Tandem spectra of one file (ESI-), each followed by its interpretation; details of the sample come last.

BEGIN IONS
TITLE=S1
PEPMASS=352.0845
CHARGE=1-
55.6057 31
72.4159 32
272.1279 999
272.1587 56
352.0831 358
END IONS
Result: Likely formula C16H19NO6S ([M-H]-, ion C16H18NO6S-). A better scan would help confirm this. Estimated probability 0.89. Observed at 1.1 min. Energy setting: 30.

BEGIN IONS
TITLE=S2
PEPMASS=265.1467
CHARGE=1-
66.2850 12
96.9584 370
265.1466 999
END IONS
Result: [M-H]- of C12H26O4S; a weak lead is Dodecyl sulfate, CCCCCCCCCCCCOS(=O)(=O)O or something close to it. Likely class: Organic sulfuric acids and derivatives. A better scan would help confirm this. Estimated probability 0.69. Observed at 1.1 min. Energy setting: 30.
Structure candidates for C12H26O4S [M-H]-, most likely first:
- 0.69 Dodecyl sulfate, CCCCCCCCCCCCOS(=O)(=O)O
- 0.31 other

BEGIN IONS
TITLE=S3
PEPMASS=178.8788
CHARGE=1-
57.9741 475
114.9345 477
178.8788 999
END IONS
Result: Likely inorganic or metal-containing ion. A better scan would help confirm this. Estimated probability 0.76. Observed at 1.1 min. Energy setting: 30.

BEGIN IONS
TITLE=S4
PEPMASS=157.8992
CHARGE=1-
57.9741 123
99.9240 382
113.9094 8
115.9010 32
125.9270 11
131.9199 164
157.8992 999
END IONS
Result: Likely inorganic or metal-containing ion. Estimated probability 0.80. Observed at 1.1 min. Energy setting: 30.

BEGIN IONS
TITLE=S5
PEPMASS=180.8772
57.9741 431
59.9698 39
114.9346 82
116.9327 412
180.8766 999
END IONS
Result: Likely inorganic or metal-containing ion. Estimated probability 0.80. Observed at 1.1 min. Energy setting: 30.

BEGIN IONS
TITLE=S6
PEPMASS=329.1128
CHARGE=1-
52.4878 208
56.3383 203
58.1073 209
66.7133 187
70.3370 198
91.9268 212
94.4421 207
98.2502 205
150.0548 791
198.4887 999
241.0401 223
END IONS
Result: Ion formula probably C17H17N2O5-. A better scan would help confirm this. Some main peaks are unassigned, so the spectrum may be mixed. Observed at 1.2 min. Energy setting: 30.

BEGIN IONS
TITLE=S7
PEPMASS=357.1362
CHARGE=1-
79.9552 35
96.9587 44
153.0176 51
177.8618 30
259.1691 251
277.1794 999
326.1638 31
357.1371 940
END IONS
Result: Fragment formulas: 277.1794 C17H25O3-, 259.1691 C17H23O2-. Likely formula C17H26O6S ([M-H]-, ion C17H25O6S-). Estimated probability 0.82. Observed at 1.2 min. Energy setting: 30.

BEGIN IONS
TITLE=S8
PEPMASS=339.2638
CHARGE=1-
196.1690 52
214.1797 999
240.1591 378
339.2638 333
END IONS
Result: Assigned ions: 240.1591 C13H22NO3-, 214.1797 C12H24NO2-. [M-H]- of C19H36N2O3; probably CUDA (internal standard), O=C(O)CCCCCCCCCCCNC(=O)NC1CCCCC1 or a near isomer. Estimated probability 0.84. Observed at 1.2 min. Energy setting: 30.
Structure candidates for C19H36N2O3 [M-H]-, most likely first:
- 0.38 CUDA (internal standard), O=C(O)CCCCCCCCCCCNC(=O)NC1CCCCC1
- 0.62 other

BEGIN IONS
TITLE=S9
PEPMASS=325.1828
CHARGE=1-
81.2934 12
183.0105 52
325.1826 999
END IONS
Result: Likely formula C18H30O3S ([M-H]-, ion C18H29O3S-). Likely class: Benzene and substituted derivatives. A better scan would help confirm this. Estimated probability 0.84. Observed at 1.3 min. Energy setting: 30.
Structure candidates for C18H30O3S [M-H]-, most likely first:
- 0.30 Dodecylbenzenesulfonic acid, CCCCCCCCCCCCc1ccc(S(=O)(=O)O)cc1
- 0.08 4-dodecan-2-ylbenzenesulfonic acid, CCCCCCCCCCC(C)c1ccc(S(=O)(=O)O)cc1
- 0.06 4-dodecan-3-ylbenzenesulfonic acid, CCCCCCCCCC(CC)c1ccc(S(=O)(=O)O)cc1
- 0.05 4-(4,6,8-trimethylnonan-2-yl)benzenesulfonic acid, CC(C)CC(C)CC(C)CC(C)c1ccc(S(=O)(=O)O)cc1
- 0.04 3-dodecylbenzenesulfonic acid, CCCCCCCCCCCCc1cccc(S(=O)(=O)O)c1
- 0.47 other

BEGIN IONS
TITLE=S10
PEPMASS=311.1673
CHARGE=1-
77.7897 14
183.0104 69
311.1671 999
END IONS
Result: Likely formula C17H28O3S ([M-H]-, ion C17H27O3S-). Likely class: Benzene and substituted derivatives. A better scan would help confirm this. Estimated probability 0.93. Observed at 1.3 min. Energy setting: 30.
Structure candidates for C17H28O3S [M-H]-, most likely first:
- 0.17 4-undecan-2-ylbenzenesulfonic acid, CCCCCCCCCC(C)c1ccc(S(=O)(=O)O)cc1
- 0.83 other

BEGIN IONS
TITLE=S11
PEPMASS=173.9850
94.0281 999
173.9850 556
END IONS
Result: Likely formula C5H5NO4S ([M-H]-, ion C5H4NO4S-). A better scan would help confirm this. Estimated probability 0.74. Observed at 1.3 min. Energy setting: 30.

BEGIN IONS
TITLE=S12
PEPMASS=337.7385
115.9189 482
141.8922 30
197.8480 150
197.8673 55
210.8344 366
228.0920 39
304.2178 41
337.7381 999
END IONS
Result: Likely inorganic or metal-containing ion. Estimated probability 0.80. Observed at 1.3 min. Energy setting: 30.

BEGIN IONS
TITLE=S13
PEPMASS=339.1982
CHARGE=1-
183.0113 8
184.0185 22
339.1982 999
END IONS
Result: Likely formula C19H32O3S ([M-H]-, ion C19H31O3S-). Estimated probability 0.87. Observed at 1.3 min. Energy setting: 30.

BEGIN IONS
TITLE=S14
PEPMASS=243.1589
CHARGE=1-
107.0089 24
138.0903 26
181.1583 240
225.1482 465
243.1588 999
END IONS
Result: Main product ions: 225.1482 C13H21O3-, 181.1583 C12H21O-. [M-H]- of C13H24O4; a weak lead is Brassylic acid, O=C(O)CCCCCCCCCCCC(=O)O or something close to it. Likely class: Fatty Acyls. Estimated probability 0.52. Observed at 1.4 min. Energy setting: 30.
Structure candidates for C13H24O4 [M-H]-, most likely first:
- 0.48 Brassylic acid, O=C(O)CCCCCCCCCCCC(=O)O
- 0.52 other

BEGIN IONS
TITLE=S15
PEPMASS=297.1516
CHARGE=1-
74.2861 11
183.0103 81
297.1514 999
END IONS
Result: Likely formula C16H26O3S ([M-H]-, ion C16H25O3S-). Likely class: Benzene and substituted derivatives. A better scan would help confirm this. Estimated probability 0.93. Observed at 1.4 min. Energy setting: 30.
Structure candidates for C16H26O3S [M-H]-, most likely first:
- 0.17 4-decan-3-ylbenzenesulfonic acid, CCCCCCCC(CC)c1ccc(S(=O)(=O)O)cc1
- 0.06 4-decan-2-ylbenzenesulfonic acid, CCCCCCCCC(C)c1ccc(S(=O)(=O)O)cc1
- 0.04 4-decylbenzenesulfonic acid, CCCCCCCCCCc1ccc(S(=O)(=O)O)cc1
- 0.04 4-decan-5-ylbenzenesulfonic acid, CCCCCC(CCCC)c1ccc(S(=O)(=O)O)cc1
- 0.03 C10-LAS, CCCCCCC(CCC)c1ccc(S(=O)(=O)O)cc1
- 0.66 other

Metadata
Sample origin: Homo sapiens
Instrument: Thermo Q Exactive Plus Orbitrap
Material: jejunum lumen supernatant
Time: time point 20
Method: HILIC, negative mode
Run details: factor: Time point 20
Title: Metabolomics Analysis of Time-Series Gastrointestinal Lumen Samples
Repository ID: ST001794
